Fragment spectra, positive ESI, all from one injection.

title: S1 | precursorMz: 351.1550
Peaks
#1 130.0650 = 156 "C9H8N+"
#2 144.0801 = 70 "C10H10N+"
#3 146.0576 = 40
#4 161.1080 = 38
#5 162.0910 = 36 "C10H12NO+"
#6 170.0594 = 77 "C11H8NO+"
#7 175.1225 = 46 "C11H15N2+"
#8 188.0693 = 34 "C11H10NO2+"
#9 192.1006 = 70 "C11H14NO2+"
#10 210.0928 = 83
#11 226.1447 = 73 "C15H18N2+•"
#12 258.1118 = 45 "C15H16NO3+"
#13 264.1249 = 33
#14 273.1225 = 46 "C15H17N2O3+"
#15 276.1230 = 60 "C15H18NO4+"
#16 331.1285 = 116
#17 349.1794 = 43
#18 351.1546 = 999 "C17H23N2O6+ precursor"
-> Ion formula probably C17H23N2O6+. The call may need more than this one scan. tR 42 s.

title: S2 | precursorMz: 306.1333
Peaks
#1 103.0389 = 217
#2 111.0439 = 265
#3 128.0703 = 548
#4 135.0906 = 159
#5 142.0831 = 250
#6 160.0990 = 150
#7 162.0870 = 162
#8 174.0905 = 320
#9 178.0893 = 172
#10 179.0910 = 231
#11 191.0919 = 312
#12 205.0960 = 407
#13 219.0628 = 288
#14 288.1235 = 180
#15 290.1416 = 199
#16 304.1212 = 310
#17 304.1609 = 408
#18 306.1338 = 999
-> Likely formula C16H19NO5 ([M+H]+, ion C16H20NO5+). tR 43 s.

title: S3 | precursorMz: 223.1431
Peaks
#1 105.0700 = 62 "C8H9+"
#2 118.0652 = 112 "C8H8N+"
#3 119.0712 = 233
#4 120.0793 = 98
#5 134.0603 = 93 "C8H8NO+"
#6 135.0904 = 86 "C8H11N2+"
#7 136.0772 = 90
#8 137.1061 = 999 "C8H13N2+"
#9 138.1076 = 60
#10 146.0906 = 83
#11 149.1086 = 68
#12 158.0956 = 213 "C11H12N+"
#13 162.0903 = 79 "C10H12NO+"
#14 176.1066 = 315 "C11H14NO+"
#15 177.1131 = 165
#16 178.0881 = 55
#17 221.1293 = 185
#18 223.1428 = 640 "C12H19N2O2+ precursor"
-> Ion formula probably C12H19N2O2+. tR 43 s.

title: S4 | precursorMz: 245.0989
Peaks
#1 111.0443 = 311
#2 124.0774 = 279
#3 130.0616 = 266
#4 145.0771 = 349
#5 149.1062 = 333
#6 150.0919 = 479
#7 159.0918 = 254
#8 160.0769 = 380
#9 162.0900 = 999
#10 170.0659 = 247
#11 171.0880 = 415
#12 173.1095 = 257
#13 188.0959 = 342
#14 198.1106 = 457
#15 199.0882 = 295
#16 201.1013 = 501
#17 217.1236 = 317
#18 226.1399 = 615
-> Mass differences fit C2H5NO2 to 170.0659. Small ions: 149.1062 C9H13N2+. Formula: undetermined. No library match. tR 43 s.

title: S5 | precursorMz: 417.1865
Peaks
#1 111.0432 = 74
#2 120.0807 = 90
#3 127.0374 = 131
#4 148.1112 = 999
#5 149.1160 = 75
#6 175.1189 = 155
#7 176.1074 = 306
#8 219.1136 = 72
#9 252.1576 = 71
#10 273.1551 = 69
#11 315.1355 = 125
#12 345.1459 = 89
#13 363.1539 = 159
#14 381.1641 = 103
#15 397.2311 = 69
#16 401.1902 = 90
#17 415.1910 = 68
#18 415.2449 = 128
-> Mass differences fit 2 H2O to 381.1641, 3 H2O to 363.1539. Small ions: 148.1112 C10H14N+, 120.0807 C8H10N+. Formula: undetermined. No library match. tR 45 s.

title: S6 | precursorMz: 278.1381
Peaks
#1 124.0750 = 34
#2 127.0391 = 99 "C6H7O3+"
#3 134.0914 = 30
#4 136.0729 = 38
#5 147.0957 = 31
#6 148.0743 = 31
#7 152.1063 = 999 "C9H14NO+"
#8 153.1087 = 100
#9 161.1064 = 76
#10 163.0984 = 32
#11 174.0917 = 34
#12 201.0066 = 32
#13 216.1488 = 53
#14 230.1397 = 84
#15 253.1526 = 32
#16 261.1218 = 41
#17 276.1263 = 43
#18 278.1408 = 172 "C15H20NO4+ precursor"
-> Likely formula C15H19NO4 ([M+H]+, ion C15H20NO4+). tR 48 s.

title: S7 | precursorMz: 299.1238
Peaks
#1 117.0560 = 86
#2 132.0803 = 999 "C9H10N+"
#3 133.0838 = 89
#4 148.0743 = 122 "C9H10NO+"
#5 150.0554 = 101 "C8H8NO2+"
#6 159.0909 = 153 "C10H11N2+"
#7 160.0754 = 162 "C10H10NO+"
#8 166.0882 = 100
#9 177.0998 = 92
#10 178.0865 = 321 "C10H12NO2+"
#11 192.1014 = 459 "C11H14NO2+"
#12 194.0805 = 556 "C10H12NO3+"
#13 219.1120 = 236 "C12H15N2O2+"
#14 221.0903 = 164 "C11H13N2O3+"
#15 222.0756 = 333 "C11H12NO4+"
#16 236.0937 = 154
#17 246.0747 = 149 "C13H12NO4+"
#18 264.0833 = 170
-> Ion formula probably C13H19N2O6+. tR 51 s.

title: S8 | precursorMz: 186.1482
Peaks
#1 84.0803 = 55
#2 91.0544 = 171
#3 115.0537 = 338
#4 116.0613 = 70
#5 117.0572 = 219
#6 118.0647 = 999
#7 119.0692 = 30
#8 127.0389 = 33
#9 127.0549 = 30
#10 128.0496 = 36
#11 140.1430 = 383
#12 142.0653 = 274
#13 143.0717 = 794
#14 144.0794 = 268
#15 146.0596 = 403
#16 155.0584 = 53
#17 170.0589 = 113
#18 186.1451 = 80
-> Likely formula C10H19NO2 ([M+H]+, ion C10H20NO2+). Some main peaks are unassigned, so the spectrum may be mixed. tR 52 s.

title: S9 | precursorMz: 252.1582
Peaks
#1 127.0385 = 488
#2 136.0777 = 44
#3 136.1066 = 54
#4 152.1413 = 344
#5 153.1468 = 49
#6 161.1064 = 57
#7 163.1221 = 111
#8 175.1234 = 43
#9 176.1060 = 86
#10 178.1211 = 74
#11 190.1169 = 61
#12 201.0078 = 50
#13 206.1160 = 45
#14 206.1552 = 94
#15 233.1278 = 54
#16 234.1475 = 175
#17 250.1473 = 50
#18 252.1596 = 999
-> Mass differences fit H2O to 234.1475. Formula: undetermined. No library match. tR 53 s.

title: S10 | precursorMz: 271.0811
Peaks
#1 101.0219 = 174
#2 111.0438 = 153 "C6H7O2+"
#3 123.0415 = 214
#4 127.0391 = 566 "C6H7O3+"
#5 137.0598 = 212 "C8H9O2+"
#6 141.0546 = 179 "C7H9O3+"
#7 151.0386 = 325 "C8H7O3+"
#8 153.0533 = 552 "C8H9O3+"
#9 154.0586 = 146
#10 165.0540 = 999 "C9H9O3+"
#11 167.0695 = 154 "C9H11O3+"
#12 179.0694 = 772 "C10H11O3+"
#13 181.0502 = 227
#14 183.0639 = 257 "C9H11O4+"
#15 193.0495 = 150 "C10H9O4+"
#16 207.0644 = 724 "C11H11O4+"
#17 225.0740 = 198 "C11H13O5+"
#18 235.0608 = 344
-> Likely formula C12H14O7 ([M+H]+, ion C12H15O7+). tR 56 s.

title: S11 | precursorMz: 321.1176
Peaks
#1 111.0443 = 74 "C6H7O2+"
#2 113.0582 = 96
#3 127.0379 = 999 "C6H7O3+"
#4 128.0407 = 79
#5 141.0544 = 229 "C7H9O3+"
#6 145.0479 = 96
#7 146.0596 = 80
#8 159.0639 = 176 "C7H11O4+"
#9 162.0914 = 98
#10 177.0532 = 144 "C10H9O3+"
#11 181.0957 = 60
#12 188.0713 = 89
#13 202.0936 = 63
#14 231.1149 = 81
#15 234.1125 = 70
#16 237.0744 = 75 "C12H13O5+"
#17 260.1111 = 51
#18 319.1661 = 160
-> Ion formula probably C13H21O9+. tR 57 s.

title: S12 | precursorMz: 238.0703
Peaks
#1 68.0501 = 174 "C4H6N+"
#2 84.0440 = 236 "C4H6NO+"
#3 107.0488 = 342 "C7H7O+"
#4 114.0540 = 999 "C5H8NO2+"
#5 120.0802 = 125 "C8H10N+"
#6 122.0598 = 337 "C7H8NO+"
#7 132.0797 = 232 "C9H10N+"
#8 134.0587 = 128 "C8H8NO+"
#9 135.0420 = 142
#10 142.0502 = 330 "C6H8NO3+"
#11 146.0577 = 292
#12 148.0765 = 322
#13 162.0916 = 126
#14 164.0696 = 309 "C9H10NO2+"
#15 176.0716 = 178
#16 178.0846 = 168
#17 192.0634 = 170
#18 236.0914 = 127
-> Ion formula probably C11H12NO5+. This scan alone may not settle the call. tR 58 s.

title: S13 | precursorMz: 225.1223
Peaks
#1 70.0652 = 23
#2 98.0598 = 59 "C5H8NO+"
#3 107.0607 = 47 "C6H7N2+"
#4 112.0735 = 23
#5 122.0586 = 29
#6 135.0854 = 39
#7 137.1064 = 54 "C8H13N2+"
#8 140.0712 = 140 "C7H10NO2+"
#9 144.0836 = 37
#10 146.0831 = 33
#11 147.0897 = 67
#12 159.0953 = 23
#13 161.1062 = 999 "C10H13N2+"
#14 162.0887 = 22
#15 162.1105 = 72
#16 207.1111 = 272 "C11H15N2O2+"
#17 208.1129 = 40
#18 223.1429 = 95
-> The ion is C11H17N2O3+. This scan alone may not settle the call. tR 60 s.

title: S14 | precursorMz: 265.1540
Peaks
#1 106.0646 = 27 "C7H8N+"
#2 120.0787 = 25
#3 133.0763 = 30 "C8H9N2+"
#4 136.0744 = 26 "C8H10NO+"
#5 148.0743 = 42 "C9H10NO+"
#6 161.1071 = 188 "C10H13N2+"
#7 162.0847 = 24
#8 162.1122 = 75
#9 163.1183 = 24
#10 175.1235 = 26
#11 179.0827 = 29
#12 179.1195 = 42
#13 217.1326 = 134 "C13H17N2O+"
#14 218.1365 = 28
#15 235.1433 = 112 "C13H19N2O2+"
#16 247.1416 = 45
#17 263.1366 = 56
#18 265.1529 = 999 "C14H21N2O3+ precursor"
-> Likely formula C14H20N2O3 ([M+H]+, ion C14H21N2O3+). tR 61 s.

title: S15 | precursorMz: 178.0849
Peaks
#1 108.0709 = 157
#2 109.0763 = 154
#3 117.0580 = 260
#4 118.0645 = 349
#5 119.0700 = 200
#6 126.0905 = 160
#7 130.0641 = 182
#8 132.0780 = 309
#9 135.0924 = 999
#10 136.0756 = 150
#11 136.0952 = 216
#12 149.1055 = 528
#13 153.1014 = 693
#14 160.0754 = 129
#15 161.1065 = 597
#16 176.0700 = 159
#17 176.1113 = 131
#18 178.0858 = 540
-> Ion formula probably C10H12NO2+. tR 76 s.

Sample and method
Source given for the study: food metagenome
MS platform: maXis
Study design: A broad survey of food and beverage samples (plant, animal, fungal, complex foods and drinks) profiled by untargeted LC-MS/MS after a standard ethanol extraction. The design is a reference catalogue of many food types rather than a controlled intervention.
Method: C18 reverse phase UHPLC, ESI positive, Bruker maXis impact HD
Setting: solid material, frozen
Material: Grain_mixture_only_brewing
Food category: food_source_plant
Extract: ethanol-water (19:1)
Dataset: GFOP - Food - Beverage - Data set 1
